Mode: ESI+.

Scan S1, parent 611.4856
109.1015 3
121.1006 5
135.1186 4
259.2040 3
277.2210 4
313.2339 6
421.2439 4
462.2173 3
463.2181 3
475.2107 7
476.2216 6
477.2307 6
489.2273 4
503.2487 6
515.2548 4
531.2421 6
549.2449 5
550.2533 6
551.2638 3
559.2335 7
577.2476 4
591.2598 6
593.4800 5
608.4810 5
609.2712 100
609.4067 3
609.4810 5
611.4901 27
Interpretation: Best ion formula, uncertain: C36H67O7+. A better scan would help confirm this. Some main peaks are unassigned, so the spectrum may be mixed. It comes off at 572 s.

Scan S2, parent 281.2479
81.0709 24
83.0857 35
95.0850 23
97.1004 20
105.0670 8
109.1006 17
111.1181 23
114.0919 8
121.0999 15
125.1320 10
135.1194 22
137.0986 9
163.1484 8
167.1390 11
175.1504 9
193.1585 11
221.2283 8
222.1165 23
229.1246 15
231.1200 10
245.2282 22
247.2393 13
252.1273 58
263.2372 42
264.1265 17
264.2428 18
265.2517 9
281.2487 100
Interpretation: Composition C18H33O2+; not identified further. It comes off at 574 s.

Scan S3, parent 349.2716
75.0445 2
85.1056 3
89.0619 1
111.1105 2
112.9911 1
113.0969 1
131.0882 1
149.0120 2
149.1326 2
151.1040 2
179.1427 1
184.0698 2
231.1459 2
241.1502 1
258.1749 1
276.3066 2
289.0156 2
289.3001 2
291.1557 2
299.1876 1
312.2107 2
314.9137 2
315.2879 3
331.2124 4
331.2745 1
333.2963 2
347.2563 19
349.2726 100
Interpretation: Best ion formula, uncertain: C22H37O3+. A better scan would help confirm this. It comes off at 571 s.

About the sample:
Organism or sample type: Mus musculus
Mass spectrometer: maXis
Preparation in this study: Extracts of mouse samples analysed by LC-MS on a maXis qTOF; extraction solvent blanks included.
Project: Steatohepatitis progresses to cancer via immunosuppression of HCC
